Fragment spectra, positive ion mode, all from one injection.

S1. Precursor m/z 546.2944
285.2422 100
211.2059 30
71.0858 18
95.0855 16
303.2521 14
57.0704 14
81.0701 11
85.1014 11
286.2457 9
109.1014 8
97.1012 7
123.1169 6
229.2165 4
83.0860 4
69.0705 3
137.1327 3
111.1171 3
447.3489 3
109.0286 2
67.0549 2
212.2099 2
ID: A weak lead: SQMG 14:0, C23H44O11S, [M+NH4]+. RT 3.9 min.
Annotated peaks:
- 303.2521 = C17H35O4+
- 285.2422 = C17H33O3+
- 211.2059 = C14H27O+
- 123.1169 = C9H15+
- 109.1014 = C8H13+
- 97.1012 = C7H13+
- 95.0855 = C7H11+
- 85.1014 = C6H13+
- 81.0701 = C6H9+
- 71.0858 = C5H11+
- 57.0704 = C4H9+

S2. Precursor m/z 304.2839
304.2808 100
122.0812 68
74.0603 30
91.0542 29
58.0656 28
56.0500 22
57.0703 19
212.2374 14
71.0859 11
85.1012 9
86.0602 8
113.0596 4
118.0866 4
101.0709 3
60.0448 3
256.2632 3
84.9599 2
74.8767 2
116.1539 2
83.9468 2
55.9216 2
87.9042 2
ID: Formula candidates: C17H38NO3+ 0.70. Assuming C17H38NO3+: fragments: 256.2632 C16H34NO+, 212.2374 C14H30N+, 122.0812 C4H12NO3+, 118.0866 C5H12NO2+, 113.0596 C6H9O2+, 91.0542 C7H7+, 86.0602 C4H8NO+, 85.1012 C6H13+, 74.0603 C3H8NO+, 71.0859 C5H11+, 60.0448 C2H6NO+, 58.0656 C3H8N+, 57.0703 C4H9+, 56.0500 C3H6N+. RT 3.7 min.

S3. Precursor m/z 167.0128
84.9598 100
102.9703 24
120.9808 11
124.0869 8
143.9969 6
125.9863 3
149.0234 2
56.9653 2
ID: Likely calcium adduct ion: CaC5H7N2O2+. RT 4.2 min.

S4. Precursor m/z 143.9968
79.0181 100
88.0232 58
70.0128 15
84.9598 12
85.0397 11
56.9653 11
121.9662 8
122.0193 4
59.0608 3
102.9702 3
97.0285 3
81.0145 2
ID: By mass alone: 79.0181 C5H3O+. RT 3.8 min.

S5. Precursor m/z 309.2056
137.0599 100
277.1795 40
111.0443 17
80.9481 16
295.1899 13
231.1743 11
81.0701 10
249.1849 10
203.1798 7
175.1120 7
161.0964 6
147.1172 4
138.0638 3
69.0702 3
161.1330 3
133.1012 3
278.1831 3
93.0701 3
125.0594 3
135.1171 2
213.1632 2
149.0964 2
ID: Ion C18H29O4+, likely [M+H]+ of C18H28O4; structure open. RT 4.0 min.
Annotated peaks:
- 295.1899 = C17H27O4+ (CH2 lost)
- 277.1795 = C17H25O3+ (CH4O lost)
- 249.1849 = C16H25O2+ (C2H4O2 lost)
- 231.1743 = C16H23O+ (C2H6O3 lost)
- 203.1798 = C15H23+
- 175.1120 = C12H15O+
- 161.0964 = C11H13O+
- 137.0599 = C8H9O2+
- 111.0443 = C6H7O2+
- 81.0701 = C6H9+

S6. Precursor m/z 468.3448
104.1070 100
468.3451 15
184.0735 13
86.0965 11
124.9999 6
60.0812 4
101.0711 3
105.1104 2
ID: Likely the lipid LPC O-15:0 (C23H50NO6P, [M+H]+). RT 4.2 min.
Annotated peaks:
- 468.3451 = C23H51NO6P+ precursor
- 184.0735 = C5H15NO4P+
- 124.9999 = C2H6O4P+
- 104.1070 = C5H14NO+
- 86.0965 = C5H12N+

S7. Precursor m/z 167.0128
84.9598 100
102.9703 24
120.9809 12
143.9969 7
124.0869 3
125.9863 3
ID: Likely inorganic or metal-containing ion. RT 3.7 min.

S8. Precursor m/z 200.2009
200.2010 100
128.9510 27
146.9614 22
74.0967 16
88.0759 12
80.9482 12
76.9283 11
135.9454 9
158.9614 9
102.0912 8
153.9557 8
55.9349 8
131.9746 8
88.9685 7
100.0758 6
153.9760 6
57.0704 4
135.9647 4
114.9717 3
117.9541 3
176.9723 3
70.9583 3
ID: Ion C12H26NO+, likely [M+H]+ of C12H25NO; structure open. RT 4.2 min.

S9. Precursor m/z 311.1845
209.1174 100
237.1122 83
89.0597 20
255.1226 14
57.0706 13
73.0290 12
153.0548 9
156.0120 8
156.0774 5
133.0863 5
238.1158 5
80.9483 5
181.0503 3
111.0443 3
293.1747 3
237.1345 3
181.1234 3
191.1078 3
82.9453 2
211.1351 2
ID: Ion formula probably C17H27O5+. A better scan would help confirm this. RT 3.6 min.
Annotated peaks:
- 255.1226 = C13H19O5+ (C4H8 lost)
- 237.1122 = C13H17O4+ (C4H10O lost)
- 209.1174 = C12H17O3+
- 153.0548 = C8H9O3+
- 73.0290 = C3H5O2+
- 57.0706 = C4H9+

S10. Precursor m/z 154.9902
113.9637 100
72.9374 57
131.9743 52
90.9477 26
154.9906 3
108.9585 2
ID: Likely inorganic or metal-containing ion. RT 3.8 min.

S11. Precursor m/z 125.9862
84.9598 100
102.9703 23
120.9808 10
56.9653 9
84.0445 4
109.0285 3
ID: Likely calcium adduct ion: CaC3H4NO2+. RT 3.7 min.

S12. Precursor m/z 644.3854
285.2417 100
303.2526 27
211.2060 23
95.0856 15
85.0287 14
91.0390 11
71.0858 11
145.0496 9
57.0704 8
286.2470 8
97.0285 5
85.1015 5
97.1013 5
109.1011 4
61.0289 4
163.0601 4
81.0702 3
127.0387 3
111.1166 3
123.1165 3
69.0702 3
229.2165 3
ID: Ion formula probably C29H58NO14+. RT 3.8 min.
Annotated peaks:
- 303.2526 = C17H35O4+
- 285.2417 = C17H33O3+
- 211.2060 = C14H27O+
- 163.0601 = C6H11O5+
- 145.0496 = C6H9O4+
- 109.1011 = C8H13+
- 97.1013 = C7H13+
- 97.0285 = C5H5O2+
- 95.0856 = C7H11+
- 91.0390 = C3H7O3+
- 85.1015 = C6H13+
- 85.0287 = C4H5O2+
- 71.0858 = C5H11+
- 61.0289 = C2H5O2+
- 57.0704 = C4H9+

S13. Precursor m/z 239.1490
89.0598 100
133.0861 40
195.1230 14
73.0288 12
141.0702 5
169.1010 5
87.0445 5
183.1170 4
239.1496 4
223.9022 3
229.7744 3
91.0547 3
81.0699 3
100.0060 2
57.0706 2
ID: [M+H]+ of C10H22O6, probably pentaethylene glycol, OCCOCCOCCOCCOCCO. Class: Organooxygen compounds. RT 3.9 min.
Annotated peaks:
- 239.1496 = C10H23O6+ precursor
- 195.1230 = C8H19O5+ (C2H4O lost)
- 133.0861 = C6H13O3+ (piece *CCOCCOCCO)
- 89.0598 = C4H9O2+ (piece *CCOCCO)
- 87.0445 = C4H7O2+
- 73.0288 = C3H5O2+
Candidates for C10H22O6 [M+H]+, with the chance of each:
- pentaethylene glycol, OCCOCCOCCOCCOCCO: 0.86
- other: 0.14

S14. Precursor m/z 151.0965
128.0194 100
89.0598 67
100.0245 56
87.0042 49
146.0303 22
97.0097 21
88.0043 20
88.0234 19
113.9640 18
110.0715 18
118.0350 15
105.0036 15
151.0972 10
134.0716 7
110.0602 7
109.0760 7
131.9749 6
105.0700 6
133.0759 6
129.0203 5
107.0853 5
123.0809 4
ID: The ion is C6H15O4+. Much of the strong signal is not assigned to this ion. RT 3.7 min.

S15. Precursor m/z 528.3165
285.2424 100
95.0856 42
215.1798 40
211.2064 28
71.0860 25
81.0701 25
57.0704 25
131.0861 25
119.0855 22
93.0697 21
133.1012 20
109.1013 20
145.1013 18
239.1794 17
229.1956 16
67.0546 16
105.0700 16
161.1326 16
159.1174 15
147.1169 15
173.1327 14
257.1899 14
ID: Ion formula probably C27H46NO9+. RT 3.9 min.
Annotated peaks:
- 285.2424 = C17H33O3+
- 257.1899 = C18H25O+
- 239.1794 = C18H23+
- 229.1956 = C17H25+
- 215.1798 = C16H23+
- 211.2064 = C14H27O+
- 173.1327 = C13H17+
- 161.1326 = C12H17+
- 159.1174 = C12H15+
- 147.1169 = C11H15+
- 145.1013 = C11H13+
- 133.1012 = C10H13+
- 131.0861 = C10H11+
- 119.0855 = C9H11+
- 109.1013 = C8H13+
- 105.0700 = C8H9+
- 95.0856 = C7H11+
- 93.0697 = C7H9+
- 81.0701 = C6H9+
- 71.0860 = C5H11+
- 67.0546 = C5H7+
- 57.0704 = C4H9+

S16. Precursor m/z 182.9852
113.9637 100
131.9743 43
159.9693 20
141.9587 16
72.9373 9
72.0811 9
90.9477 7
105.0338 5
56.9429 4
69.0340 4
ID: Likely inorganic or metal-containing ion. RT 3.8 min.

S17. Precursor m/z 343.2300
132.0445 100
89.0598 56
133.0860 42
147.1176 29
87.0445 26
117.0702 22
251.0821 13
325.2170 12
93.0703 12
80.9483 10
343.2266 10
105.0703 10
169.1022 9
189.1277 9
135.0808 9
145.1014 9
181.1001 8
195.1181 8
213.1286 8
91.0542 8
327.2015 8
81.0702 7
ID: By mass alone: 135.0808 C9H11O+, 117.0702 C9H9+, 105.0703 C8H9+, 93.0703 C7H9+, 91.0542 C7H7+, 89.0598 C4H9O2+, 87.0445 C4H7O2+, 81.0702 C6H9+. RT 3.8 min.

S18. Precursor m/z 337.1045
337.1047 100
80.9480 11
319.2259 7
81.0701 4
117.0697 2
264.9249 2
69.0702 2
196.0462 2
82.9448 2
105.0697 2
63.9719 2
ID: Ion formula probably C18H18NaO5+. A better scan would help confirm this. RT 4.1 min.

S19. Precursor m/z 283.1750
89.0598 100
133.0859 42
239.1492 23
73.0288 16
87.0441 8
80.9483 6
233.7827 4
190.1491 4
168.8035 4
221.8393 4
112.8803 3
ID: Tentatively Hexaethylene glycol, OCCOCCOCCOCCOCCOCCO (C12H26O7, [M+H]+). Class: Organooxygen compounds. RT 3.7 min.
Annotated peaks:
- 239.1492 = C10H23O6+ (C2H4O lost)
- 133.0859 = C6H13O3+
- 89.0598 = C4H9O2+
- 87.0441 = C4H7O2+
- 73.0288 = C3H5O2+
Candidates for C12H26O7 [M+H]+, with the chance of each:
- Hexaethylene glycol, OCCOCCOCCOCCOCCOCCO: 0.59
- other: 0.41

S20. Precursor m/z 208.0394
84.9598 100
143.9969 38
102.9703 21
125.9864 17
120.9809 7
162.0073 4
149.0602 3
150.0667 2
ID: Likely calcium adduct ion: CaC7H10N3O2+. RT 3.8 min.

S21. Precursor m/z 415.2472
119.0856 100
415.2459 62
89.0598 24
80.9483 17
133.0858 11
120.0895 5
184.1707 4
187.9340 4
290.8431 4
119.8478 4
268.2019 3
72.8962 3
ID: The ion is C25H35O5+. A better scan would help confirm this. RT 3.8 min.
Annotated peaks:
- 415.2459 = C25H35O5+ precursor
- 119.0856 = C9H11+

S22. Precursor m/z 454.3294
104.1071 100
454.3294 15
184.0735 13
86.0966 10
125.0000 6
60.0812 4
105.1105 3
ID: Likely the lipid LPC O-14:0 (C22H48NO6P, [M+H]+). RT 4.0 min.
Annotated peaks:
- 454.3294 = C22H49NO6P+ precursor
- 184.0735 = C5H15NO4P+
- 125.0000 = C2H6O4P+
- 104.1071 = C5H14NO+
- 86.0966 = C5H12N+

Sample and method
Source given for the study: environmental samples
Acquired on: Q Exactive
Preparation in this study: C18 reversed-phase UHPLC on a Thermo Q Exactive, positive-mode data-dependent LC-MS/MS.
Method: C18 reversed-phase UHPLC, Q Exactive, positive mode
Project: EMP 500 Metabolomics
